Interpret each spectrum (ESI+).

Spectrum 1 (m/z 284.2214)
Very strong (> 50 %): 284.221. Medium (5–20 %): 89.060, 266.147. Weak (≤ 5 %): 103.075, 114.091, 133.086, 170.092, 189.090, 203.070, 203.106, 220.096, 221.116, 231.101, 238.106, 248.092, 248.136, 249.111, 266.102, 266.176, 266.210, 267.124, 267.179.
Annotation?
Neutral losses: H2O to 266.210. Ion formula probably C16H30NO3+. This scan alone may not settle the call. It comes off at 214 s.

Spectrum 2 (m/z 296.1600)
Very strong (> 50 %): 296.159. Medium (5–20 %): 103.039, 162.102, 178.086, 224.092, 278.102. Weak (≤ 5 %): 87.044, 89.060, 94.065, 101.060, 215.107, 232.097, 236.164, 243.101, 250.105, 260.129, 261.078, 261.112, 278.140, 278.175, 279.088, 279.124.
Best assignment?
By mass alone: 162.102 C9H12N3+, 103.039 C4H7O3+, 101.060 C5H9O2+. Tentative formulas, best first: C14H22N3O4+, score 0.26. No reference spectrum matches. It comes off at 215 s.

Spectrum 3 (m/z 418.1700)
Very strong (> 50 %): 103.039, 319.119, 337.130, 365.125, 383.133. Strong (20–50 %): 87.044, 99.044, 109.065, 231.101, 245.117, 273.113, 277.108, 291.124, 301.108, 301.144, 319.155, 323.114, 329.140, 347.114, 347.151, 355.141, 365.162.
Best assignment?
Neutral losses: H2O + NH3 to 383.133. Ion formula probably C18H28NO10+. This scan alone may not settle the call. It comes off at 225 s.

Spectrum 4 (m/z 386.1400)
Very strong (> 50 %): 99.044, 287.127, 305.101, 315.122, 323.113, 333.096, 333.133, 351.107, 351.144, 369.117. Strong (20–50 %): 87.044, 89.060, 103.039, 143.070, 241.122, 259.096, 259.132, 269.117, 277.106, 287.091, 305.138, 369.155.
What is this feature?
By mass alone: 103.039 C4H7O3+, 99.044 C5H7O2+, 89.060 C4H9O2+. Possible markers: 89.060 (polyethylene glycol unit). No formula scored well. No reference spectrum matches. It comes off at 215 s.

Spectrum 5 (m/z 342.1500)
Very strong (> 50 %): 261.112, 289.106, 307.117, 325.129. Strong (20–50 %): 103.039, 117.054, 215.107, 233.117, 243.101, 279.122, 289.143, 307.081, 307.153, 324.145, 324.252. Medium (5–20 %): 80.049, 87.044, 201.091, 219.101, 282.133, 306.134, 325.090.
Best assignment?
By mass alone: 117.054 C5H9O3+, 103.039 C4H7O3+, 80.049 C5H6N+. No formula scored well. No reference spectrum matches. It comes off at 221 s.

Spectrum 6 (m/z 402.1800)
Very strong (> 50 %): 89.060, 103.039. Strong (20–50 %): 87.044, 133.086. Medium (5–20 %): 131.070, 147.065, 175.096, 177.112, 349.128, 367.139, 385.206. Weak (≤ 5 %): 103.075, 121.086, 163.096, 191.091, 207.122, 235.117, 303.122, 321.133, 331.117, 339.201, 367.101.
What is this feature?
Likely metal adduct ion. This scan alone may not settle the call. (p = 0.83). It comes off at 217 s.

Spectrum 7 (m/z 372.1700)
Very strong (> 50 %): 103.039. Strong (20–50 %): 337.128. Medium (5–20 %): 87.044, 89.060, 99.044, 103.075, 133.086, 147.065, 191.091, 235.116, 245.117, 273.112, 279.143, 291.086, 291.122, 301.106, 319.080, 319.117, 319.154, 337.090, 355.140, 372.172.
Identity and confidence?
Likely metal adduct ion. This scan alone may not settle the call. (p = 0.78). It comes off at 207 s.

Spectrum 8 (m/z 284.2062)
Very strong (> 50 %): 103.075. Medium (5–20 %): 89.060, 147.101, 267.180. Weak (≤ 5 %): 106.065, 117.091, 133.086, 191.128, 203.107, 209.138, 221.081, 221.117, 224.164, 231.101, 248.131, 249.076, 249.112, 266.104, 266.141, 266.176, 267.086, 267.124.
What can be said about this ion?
Neutral losses: NH3 to 267.180. Tentatively 2,5,8,11,14,17-Hexaoxaoctadecane, COCCOCCOCCOCCOCCOC (C12H26O6, [M+NH4]+). Class: Organooxygen compounds. (p = 0.55). It comes off at 229 s.
Candidates for C12H26O6 [M+NH4]+, with the chance of each: 2,5,8,11,14,17-Hexaoxaoctadecane, COCCOCCOCCOCCOCCOC (55%); other (45%)

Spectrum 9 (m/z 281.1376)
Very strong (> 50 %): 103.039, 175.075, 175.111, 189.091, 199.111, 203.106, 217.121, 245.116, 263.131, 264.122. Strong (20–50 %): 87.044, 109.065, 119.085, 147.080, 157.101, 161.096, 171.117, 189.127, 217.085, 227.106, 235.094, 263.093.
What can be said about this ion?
Neutral losses: 2 H2O to 245.116, 3 H2O to 227.106, CH2O2 + H2O to 217.121, C6H10O5 to 119.085. By mass alone: 157.101 C12H13+, 119.085 C9H11+, 103.039 C4H7O3+. No formula scored well. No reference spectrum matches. It comes off at 209 s.

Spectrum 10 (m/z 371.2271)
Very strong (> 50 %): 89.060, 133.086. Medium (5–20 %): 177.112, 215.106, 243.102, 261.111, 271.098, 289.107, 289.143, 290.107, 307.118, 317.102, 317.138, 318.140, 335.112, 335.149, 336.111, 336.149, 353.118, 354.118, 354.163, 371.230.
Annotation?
Tentatively Octaethylene glycol, OCCOCCOCCOCCOCCOCCOCCOCCO (C16H34O9, [M+H]+). (p = 0.63). It comes off at 213 s.
Candidates for C16H34O9 [M+H]+, with the chance of each: Octaethylene glycol, OCCOCCOCCOCCOCCOCCOCCOCCO (63%); other (37%)

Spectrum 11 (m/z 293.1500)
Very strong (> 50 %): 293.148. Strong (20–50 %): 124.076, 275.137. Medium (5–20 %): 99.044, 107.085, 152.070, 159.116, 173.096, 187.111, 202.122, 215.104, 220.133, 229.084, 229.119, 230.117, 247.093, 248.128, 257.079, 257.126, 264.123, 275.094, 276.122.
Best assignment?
Neutral losses: NH3 to 276.122, CH3NO to 248.128. C15H21N2O4+; most likely C15H20N2O4 as [M+H]+. No structure assigned. (p = 0.84). It comes off at 238 s.

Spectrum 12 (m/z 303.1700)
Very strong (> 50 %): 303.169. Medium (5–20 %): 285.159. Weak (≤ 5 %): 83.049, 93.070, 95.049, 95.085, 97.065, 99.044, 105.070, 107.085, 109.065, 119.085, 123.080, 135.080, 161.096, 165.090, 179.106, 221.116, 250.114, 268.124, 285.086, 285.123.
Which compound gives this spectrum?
Neutral losses: H2O to 285.159. Ion formula probably C17H23N2O3+. The call may need more than this one scan. (p = 0.58). It comes off at 209 s.

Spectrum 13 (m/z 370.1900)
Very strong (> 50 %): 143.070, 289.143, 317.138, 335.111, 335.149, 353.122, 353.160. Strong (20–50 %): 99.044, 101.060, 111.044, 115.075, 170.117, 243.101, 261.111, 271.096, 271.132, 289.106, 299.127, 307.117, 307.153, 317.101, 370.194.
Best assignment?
Likely calcium adduct ion: CaC17H32NO5+. (p = 0.68). It comes off at 248 s.

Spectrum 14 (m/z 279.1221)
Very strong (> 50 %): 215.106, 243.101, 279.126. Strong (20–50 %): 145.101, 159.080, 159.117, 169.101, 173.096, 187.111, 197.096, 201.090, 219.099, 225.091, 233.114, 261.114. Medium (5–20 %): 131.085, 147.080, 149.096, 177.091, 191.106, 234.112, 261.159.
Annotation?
Neutral losses: 2 H2O to 243.101, 3 H2O to 225.091, CH2O2 + H2O to 215.106, C5H8O4 to 147.080. By mass alone: 169.101 C13H13+, 149.096 C10H13O+, 131.085 C10H11+. No formula scored well. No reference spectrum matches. It comes off at 235 s.

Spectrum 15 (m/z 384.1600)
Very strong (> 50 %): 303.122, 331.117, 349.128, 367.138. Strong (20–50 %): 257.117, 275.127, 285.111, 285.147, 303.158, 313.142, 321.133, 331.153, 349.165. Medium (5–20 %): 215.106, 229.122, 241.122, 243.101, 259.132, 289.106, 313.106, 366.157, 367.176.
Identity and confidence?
Likely calcium adduct ion: CaC13H32N2O6S+. (p = 0.72). It comes off at 247 s.

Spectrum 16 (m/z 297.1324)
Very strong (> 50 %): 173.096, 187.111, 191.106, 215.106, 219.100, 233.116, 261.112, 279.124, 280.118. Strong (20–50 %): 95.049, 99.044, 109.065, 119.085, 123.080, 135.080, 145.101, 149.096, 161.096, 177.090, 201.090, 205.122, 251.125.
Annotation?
Neutral losses: 2 H2O to 261.112, CH2O2 + H2O to 233.116. By mass alone: 119.085 C9H11+, 109.065 C7H9O+, 99.044 C5H7O2+. No formula scored well. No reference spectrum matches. It comes off at 240 s.

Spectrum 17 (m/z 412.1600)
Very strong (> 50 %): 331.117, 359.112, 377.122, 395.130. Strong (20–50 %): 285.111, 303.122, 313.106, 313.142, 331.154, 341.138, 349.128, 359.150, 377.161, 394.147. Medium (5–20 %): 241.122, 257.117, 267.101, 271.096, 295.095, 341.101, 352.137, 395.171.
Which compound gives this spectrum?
Neutral losses: H2O + NH3 to 377.122. C19H26NO9+; most likely C19H22O9 as [M+NH4]+. No structure assigned. (p = 0.89). It comes off at 212 s.

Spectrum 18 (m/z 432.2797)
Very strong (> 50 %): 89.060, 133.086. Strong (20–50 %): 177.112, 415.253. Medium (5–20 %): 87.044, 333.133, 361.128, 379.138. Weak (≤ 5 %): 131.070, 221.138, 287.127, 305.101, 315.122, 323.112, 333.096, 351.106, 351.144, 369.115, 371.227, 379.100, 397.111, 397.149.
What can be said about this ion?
Neutral losses: NH3 to 415.253. [M+NH4]+ of C18H38O10, probably Nonaethylene glycol, OCCOCCOCCOCCOCCOCCOCCOCCOCCO. Class: Organooxygen compounds. (p = 0.85). It comes off at 213 s.
Candidates for C18H38O10 [M+NH4]+, with the chance of each: Nonaethylene glycol, OCCOCCOCCOCCOCCOCCOCCOCCOCCO (85%); other (15%)

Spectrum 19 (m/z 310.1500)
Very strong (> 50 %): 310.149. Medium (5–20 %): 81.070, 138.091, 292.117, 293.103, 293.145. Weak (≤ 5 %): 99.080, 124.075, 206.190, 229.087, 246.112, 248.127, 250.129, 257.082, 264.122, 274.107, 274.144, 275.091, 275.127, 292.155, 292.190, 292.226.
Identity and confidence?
Neutral losses: C2H4O2 to 250.129. By mass alone: 99.080 C6H11O+, 81.070 C6H9+. No formula scored well. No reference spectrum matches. It comes off at 243 s.

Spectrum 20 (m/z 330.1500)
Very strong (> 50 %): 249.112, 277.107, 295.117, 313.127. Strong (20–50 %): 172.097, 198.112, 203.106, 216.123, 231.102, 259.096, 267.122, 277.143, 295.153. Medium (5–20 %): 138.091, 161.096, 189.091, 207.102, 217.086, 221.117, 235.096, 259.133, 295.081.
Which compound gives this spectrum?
By mass alone: 172.097 C8H14NO3+, 138.091 C8H12NO+. No formula scored well. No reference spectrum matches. It comes off at 225 s.

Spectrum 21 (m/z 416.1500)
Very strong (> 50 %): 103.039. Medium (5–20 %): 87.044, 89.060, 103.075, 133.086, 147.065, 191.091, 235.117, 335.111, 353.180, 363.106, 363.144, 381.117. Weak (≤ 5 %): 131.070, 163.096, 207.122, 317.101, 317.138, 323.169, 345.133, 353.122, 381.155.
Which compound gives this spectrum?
By mass alone: 147.065 C6H11O4+, 103.039 C4H7O3+, 87.044 C4H7O2+. No formula scored well. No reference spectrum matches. It comes off at 208 s.

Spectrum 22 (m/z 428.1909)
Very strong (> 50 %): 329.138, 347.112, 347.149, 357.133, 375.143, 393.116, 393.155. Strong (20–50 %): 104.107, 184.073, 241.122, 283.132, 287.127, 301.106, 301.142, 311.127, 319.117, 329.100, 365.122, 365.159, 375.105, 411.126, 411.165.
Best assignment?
Neutral losses: NH3 to 411.165, H2O + NH3 to 393.155. By mass alone: 104.107 C5H14NO+. Possible markers: 104.107 (choline). No formula scored well. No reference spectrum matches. It comes off at 242 s.
